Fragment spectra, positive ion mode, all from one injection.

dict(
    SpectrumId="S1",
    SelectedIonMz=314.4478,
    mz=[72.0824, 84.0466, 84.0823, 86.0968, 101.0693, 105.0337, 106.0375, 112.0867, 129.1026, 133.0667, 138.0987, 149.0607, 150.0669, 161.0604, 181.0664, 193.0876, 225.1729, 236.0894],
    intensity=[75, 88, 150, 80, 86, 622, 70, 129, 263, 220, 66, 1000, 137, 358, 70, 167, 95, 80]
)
Fragments with one fitting formula: 112.0867 C5H10N3+, 86.0968 C5H12N+. No confident formula. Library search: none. Retention 185 s.

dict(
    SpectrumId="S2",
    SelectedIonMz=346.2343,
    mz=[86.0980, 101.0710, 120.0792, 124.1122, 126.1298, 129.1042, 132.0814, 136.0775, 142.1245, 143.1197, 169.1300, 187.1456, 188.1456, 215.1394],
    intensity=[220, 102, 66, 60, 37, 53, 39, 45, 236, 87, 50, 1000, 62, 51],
    label=["", "C4H9N2O+", "", "C8H14N+", "", "", "", "", "", "", "", "C9H19N2O2+", "", "C10H19N2O3+"]
)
Ion formula probably C16H32N3O5+. The call may need more than this one scan. Retention 202 s.

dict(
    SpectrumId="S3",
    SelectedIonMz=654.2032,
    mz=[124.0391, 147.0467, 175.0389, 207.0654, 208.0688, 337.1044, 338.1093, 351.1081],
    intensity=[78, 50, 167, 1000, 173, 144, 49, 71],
    label=["C6H6NO2+", "", "C10H7O3+", "C11H11O4+", "", "", "", "C17H19O8+"]
)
Ion formula probably C29H36NO16+. Retention 185 s.

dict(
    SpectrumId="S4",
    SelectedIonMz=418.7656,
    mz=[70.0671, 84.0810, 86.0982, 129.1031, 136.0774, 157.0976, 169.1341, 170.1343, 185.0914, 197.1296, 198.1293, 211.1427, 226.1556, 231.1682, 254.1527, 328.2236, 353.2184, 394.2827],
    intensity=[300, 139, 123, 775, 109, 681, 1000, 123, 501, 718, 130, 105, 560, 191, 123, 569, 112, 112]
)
Fragments with one fitting formula: 169.1341 C9H17N2O+, 157.0976 C7H13N2O2+, 129.1031 C6H13N2O+, 84.0810 C5H10N+. No confident formula. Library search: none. Retention 220 s.

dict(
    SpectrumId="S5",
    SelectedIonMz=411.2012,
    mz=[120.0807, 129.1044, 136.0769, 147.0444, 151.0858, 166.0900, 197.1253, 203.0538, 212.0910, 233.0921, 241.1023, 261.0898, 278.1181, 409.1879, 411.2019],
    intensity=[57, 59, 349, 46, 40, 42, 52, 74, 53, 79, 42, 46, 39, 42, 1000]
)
Fragments with one fitting formula: 136.0769 C8H10NO+, 120.0807 C8H10N+. No confident formula. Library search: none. Retention 197 s.

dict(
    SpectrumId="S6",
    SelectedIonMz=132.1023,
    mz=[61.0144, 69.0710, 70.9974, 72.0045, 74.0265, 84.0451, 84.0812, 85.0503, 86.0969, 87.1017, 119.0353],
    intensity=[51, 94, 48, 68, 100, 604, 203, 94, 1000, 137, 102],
    label=["", "C5H9+ (loss of CH5NO2)", "", "", "", "C4H6NO+ (loss of C2H8O)", "C5H10N+ (loss of CH4O2)", "", "C5H12N+ (loss of CH2O2)", "", ""]
)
Ion C6H14NO2+, likely [M+H]+ of C6H13NO2; structure open. Class: Carboxylic acids and derivatives. A better scan would help confirm this. Retention 20 s.
Candidates for C6H13NO2 [M+H]+, with the chance of each: Isoleucine, CCC(C)C(N)C(=O)O: 0.14; Leucine, CC(C)CC(N)C(=O)O: 0.06; Norleucine, CCCCC(N)C(=O)O: 0.04; none of these: 0.76

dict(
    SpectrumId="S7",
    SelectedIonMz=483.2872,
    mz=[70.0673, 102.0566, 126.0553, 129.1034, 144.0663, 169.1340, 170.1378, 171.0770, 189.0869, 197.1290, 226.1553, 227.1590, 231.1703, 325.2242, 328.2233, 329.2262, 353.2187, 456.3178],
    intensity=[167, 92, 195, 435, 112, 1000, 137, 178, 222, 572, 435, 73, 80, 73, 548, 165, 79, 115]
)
Fragments with one fitting formula: 171.0770 C7H11N2O3+, 144.0663 C6H10NO3+, 129.1034 C6H13N2O+, 126.0553 C6H8NO2+. No confident formula. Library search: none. Retention 225 s.

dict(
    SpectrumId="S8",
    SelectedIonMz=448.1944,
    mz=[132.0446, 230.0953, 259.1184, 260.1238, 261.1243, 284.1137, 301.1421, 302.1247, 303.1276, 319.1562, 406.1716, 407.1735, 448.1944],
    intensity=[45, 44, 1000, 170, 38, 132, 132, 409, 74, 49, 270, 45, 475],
    label=["C8H6NO+", "", "C12H19O6+", "", "", "", "C14H17N6O2+", "C14H16N5O3+", "", "", "C18H24N5O6+ (loss of CH2N2)", "", "C19H26N7O6+ (precursor)"]
)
[M+H]+ of C19H25N7O6; best candidate, uncertain: NC1=NC2NCC(CNc3ccc(C(=O)NC(CCC(=O)O)C(=O)O)cc3)NC2C(=O)N1. Class: Carboxylic acids and derivatives. Retention 121 s.
Candidates for C19H25N7O6 [M+H]+, with the chance of each: NC1=NC2NCC(CNc3ccc(C(=O)NC(CCC(=O)O)C(=O)O)cc3)NC2C(=O)N1: 0.60; none of these: 0.40

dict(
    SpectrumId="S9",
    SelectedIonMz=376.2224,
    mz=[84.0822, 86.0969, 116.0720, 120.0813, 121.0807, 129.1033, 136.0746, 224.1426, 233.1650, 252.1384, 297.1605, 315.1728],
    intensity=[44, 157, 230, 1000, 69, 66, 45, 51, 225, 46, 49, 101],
    label=["", "C5H12N+", "C5H10NO2+", "C8H10N+", "", "C6H13N2O+", "", "", "C14H21N2O+", "C17H18NO+", "C18H21N2O2+ (loss of C2H9NO2)", "C18H23N2O3+ (loss of C2H7NO)"]
)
Tentatively Leu-Phe-Pro, CC(C)CC(N)C(=O)NC(Cc1ccccc1)C(=O)N1CCCC1C(=O)O or a related isomer (C20H29N3O4, [M+H]+). Retention 211 s.
Candidates for C20H29N3O4 [M+H]+, with the chance of each: Leu-Phe-Pro, CC(C)CC(N)C(=O)NC(Cc1ccccc1)C(=O)N1CCCC1C(=O)O: 0.25; Ile-Phe-Pro, CCC(C)C(N)C(=O)NC(Cc1ccccc1)C(=O)N1CCCC1C(=O)O: 0.09; Phe-Leu-Pro, CC(C)CC(NC(=O)C(N)Cc1ccccc1)C(=O)N1CCCC1C(=O)O: 0.04; Phe-Ile-Pro, CCC(C)C(NC(=O)C(N)Cc1ccccc1)C(=O)N1CCCC1C(=O)O: 0.04; none of these: 0.58

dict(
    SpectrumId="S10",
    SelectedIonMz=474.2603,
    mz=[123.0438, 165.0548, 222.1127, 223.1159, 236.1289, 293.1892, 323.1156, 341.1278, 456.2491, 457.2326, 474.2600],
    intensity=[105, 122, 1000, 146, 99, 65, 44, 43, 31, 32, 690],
    label=["C7H7O2+", "C9H9O3+", "C12H16NO3+", "", "C13H18NO3+", "", "", "", "", "", "C25H36N3O6+ (precursor)"]
)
Likely Di-dihydrocaffeoyl spermidine, O=C(CCc1ccc(O)c(O)c1)NCCCCNCCCNC(=O)CCc1ccc(O)c(O)c1 (C25H35N3O6, [M+H]+). Class: Phenols. Retention 191 s.
Candidates for C25H35N3O6 [M+H]+, with the chance of each: Di-dihydrocaffeoyl spermidine, O=C(CCc1ccc(O)c(O)c1)NCCCCNCCCNC(=O)CCc1ccc(O)c(O)c1: 0.79; NCCCCN(CCCNC(=O)CCc1ccc(O)c(O)c1)C(=O)CCc1ccc(O)c(O)c1: 0.06; NCCCNCCCCN(C(=O)CCc1ccc(O)c(O)c1)C(=O)CCc1ccc(O)c(O)c1: 0.03; NCCCN(CCCCNC(=O)CCc1ccc(O)c(O)c1)C(=O)CCc1ccc(O)c(O)c1: 0.03; none of these: 0.09

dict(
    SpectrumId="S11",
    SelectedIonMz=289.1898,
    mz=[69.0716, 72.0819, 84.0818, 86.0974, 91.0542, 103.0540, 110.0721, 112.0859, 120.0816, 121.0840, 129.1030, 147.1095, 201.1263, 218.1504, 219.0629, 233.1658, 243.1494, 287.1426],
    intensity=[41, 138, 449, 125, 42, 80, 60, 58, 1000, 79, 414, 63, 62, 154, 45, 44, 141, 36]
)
Mass differences fit C2H6O to 243.1494. Fragments with one fitting formula: 129.1030 C6H13N2O+, 120.0816 C8H10N+, 103.0540 C8H7+, 86.0974 C5H12N+, 84.0818 C5H10N+. No confident formula. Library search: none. Retention 200 s.

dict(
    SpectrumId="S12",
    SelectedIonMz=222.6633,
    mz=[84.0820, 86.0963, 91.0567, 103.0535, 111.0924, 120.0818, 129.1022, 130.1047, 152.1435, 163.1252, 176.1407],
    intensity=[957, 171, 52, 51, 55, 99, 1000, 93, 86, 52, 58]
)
No confident formula. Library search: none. Retention 177 s.

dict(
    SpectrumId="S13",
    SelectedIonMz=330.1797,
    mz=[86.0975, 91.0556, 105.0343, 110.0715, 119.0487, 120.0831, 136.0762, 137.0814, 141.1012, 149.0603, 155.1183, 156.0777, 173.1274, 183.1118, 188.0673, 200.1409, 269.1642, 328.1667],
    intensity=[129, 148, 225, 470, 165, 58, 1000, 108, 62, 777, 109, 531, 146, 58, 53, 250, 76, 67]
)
Fragments with one fitting formula: 136.0762 C8H10NO+, 110.0715 C5H8N3+. No confident formula. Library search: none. Retention 205 s.

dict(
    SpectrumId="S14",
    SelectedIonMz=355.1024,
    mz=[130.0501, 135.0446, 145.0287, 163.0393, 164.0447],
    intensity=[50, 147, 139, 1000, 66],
    label=["", "C8H7O2+", "C9H5O2+", "C9H7O3+ caffeoyl acylium", ""]
)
Likely Chlorogenic Acid, O=C(C=Cc1ccc(O)c(O)c1)OC1CC(O)(C(=O)O)CC(O)C1O (C16H18O9, [M+H]+). Class: Cinnamic acids and derivatives. Retention 40 s.
Candidates for C16H18O9 [M+H]+, with the chance of each: Chlorogenic Acid, O=C(C=Cc1ccc(O)c(O)c1)OC1CC(O)(C(=O)O)CC(O)C1O: 0.86; Cryptochlorogenic acid, O=C(C=Cc1ccc(O)c(O)c1)OC1C(O)CC(O)(C(=O)O)CC1O: 0.04; none of these: 0.10

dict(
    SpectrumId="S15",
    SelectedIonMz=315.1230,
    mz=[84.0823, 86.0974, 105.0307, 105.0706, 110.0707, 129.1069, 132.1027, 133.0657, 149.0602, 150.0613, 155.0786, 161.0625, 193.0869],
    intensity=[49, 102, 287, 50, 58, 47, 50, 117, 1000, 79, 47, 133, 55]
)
Fragments with one fitting formula: 105.0706 C8H9+, 86.0974 C5H12N+. No confident formula. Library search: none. Retention 183 s.

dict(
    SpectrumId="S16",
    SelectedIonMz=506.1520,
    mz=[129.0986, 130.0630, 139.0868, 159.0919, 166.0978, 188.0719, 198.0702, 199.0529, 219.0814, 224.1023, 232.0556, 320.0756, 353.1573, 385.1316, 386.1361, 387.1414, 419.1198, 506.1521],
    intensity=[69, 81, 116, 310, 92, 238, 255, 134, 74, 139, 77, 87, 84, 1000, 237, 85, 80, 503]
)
Fragments with one fitting formula: 166.0978 C8H12N3O+, 159.0919 C10H11N2+. No confident formula. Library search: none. Retention 224 s.

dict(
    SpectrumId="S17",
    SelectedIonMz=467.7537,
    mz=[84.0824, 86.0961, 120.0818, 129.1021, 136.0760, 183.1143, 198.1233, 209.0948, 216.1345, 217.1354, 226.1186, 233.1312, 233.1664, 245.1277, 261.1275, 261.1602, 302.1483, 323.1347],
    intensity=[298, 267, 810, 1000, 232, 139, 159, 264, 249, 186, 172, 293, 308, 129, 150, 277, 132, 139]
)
Fragments with one fitting formula: 120.0818 C8H10N+, 86.0961 C5H12N+. No confident formula. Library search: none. Retention 215 s.

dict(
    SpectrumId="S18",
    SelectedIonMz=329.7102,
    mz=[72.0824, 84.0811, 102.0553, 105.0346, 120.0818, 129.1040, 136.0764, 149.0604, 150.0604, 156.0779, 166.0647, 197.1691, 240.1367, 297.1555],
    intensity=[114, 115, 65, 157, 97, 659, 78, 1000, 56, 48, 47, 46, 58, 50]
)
Fragments with one fitting formula: 120.0818 C8H10N+, 102.0553 C4H8NO2+, 84.0811 C5H10N+. No confident formula. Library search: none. Retention 208 s.

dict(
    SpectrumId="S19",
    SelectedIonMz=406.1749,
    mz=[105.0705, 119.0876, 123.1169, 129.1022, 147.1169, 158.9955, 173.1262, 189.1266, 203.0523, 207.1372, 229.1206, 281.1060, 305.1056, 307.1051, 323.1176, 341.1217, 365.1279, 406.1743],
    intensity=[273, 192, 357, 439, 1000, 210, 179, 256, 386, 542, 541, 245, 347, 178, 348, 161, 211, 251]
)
Fragments with one fitting formula: 147.1169 C11H15+, 123.1169 C9H15+, 105.0705 C8H9+. No confident formula. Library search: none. Retention 192 s.

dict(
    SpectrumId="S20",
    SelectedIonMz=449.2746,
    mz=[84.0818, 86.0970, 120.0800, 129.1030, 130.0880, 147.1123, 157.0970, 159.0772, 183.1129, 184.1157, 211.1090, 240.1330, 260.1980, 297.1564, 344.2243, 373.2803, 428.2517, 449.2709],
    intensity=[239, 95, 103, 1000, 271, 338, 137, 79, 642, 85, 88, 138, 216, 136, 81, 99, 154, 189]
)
Fragments with one fitting formula: 159.0772 C6H11N2O3+, 129.1030 C6H13N2O+, 86.0970 C5H12N+, 84.0818 C5H10N+. No confident formula. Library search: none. Retention 213 s.

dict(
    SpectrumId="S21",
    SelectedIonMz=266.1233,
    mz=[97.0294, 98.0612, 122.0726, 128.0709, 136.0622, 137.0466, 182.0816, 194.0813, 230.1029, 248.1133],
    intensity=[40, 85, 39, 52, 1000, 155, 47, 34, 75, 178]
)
Ion C10H20NO7+, likely [M+H]+ of C10H19NO7; structure open. Much of the strong signal is not assigned to this ion. Retention 19 s.

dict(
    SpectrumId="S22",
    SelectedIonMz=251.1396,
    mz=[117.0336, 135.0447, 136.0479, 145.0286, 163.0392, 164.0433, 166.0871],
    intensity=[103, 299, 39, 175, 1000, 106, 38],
    label=["C8H5O+", "C8H7O2+", "", "", "C9H7O3+ caffeoyl acylium", "", ""]
)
Likely Caffeoyl putrescin, NCCCCNC(=O)C=Cc1ccc(O)c(O)c1 (C13H18N2O3, [M+H]+). Class: Cinnamic acids and derivatives. Retention 45 s.
Candidates for C13H18N2O3 [M+H]+, with the chance of each: Caffeoyl putrescin, NCCCCNC(=O)C=Cc1ccc(O)c(O)c1: 0.88; none of these: 0.12

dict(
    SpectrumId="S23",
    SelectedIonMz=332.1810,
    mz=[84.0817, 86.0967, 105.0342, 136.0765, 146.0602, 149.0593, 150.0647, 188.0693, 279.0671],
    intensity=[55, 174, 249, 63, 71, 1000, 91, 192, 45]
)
Fragments with one fitting formula: 136.0765 C8H10NO+, 86.0967 C5H12N+, 84.0817 C5H10N+. No confident formula. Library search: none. Retention 57 s.

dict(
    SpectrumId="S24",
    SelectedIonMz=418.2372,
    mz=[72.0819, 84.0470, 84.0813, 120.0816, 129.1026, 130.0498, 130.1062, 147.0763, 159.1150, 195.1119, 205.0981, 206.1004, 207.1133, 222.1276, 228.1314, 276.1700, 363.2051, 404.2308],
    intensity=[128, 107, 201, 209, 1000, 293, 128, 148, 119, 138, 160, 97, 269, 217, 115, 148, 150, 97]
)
Fragments with one fitting formula: 147.0763 C5H11N2O3+, 130.0498 C5H8NO3+, 129.1026 C6H13N2O+, 120.0816 C8H10N+, 84.0813 C5H10N+. No confident formula. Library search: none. Retention 189 s.

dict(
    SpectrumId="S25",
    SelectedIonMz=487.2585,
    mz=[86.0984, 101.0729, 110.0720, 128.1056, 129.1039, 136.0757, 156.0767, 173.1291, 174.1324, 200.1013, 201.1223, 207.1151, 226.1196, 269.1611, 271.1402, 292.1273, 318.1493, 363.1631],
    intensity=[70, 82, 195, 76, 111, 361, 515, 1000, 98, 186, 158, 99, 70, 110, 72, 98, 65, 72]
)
Fragments with one fitting formula: 173.1291 C8H17N2O2+, 156.0767 C6H10N3O2+. No confident formula. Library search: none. Retention 204 s.

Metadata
Source given for the study: food metagenome
MS platform: maXis
Study design: Untargeted LC-MS/MS metabolomics of a plate of diverse complex food samples from the Global FoodOmics project. Each run is a different food item extracted with ethanol; no treatment comparison is designed.
Preparation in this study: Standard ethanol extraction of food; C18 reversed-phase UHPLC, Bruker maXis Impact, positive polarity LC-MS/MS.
Extract: ethanol
Material: food
Method: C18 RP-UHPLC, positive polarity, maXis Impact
Food item: Potato
Data set: GFOP - Food - Plate9 complex
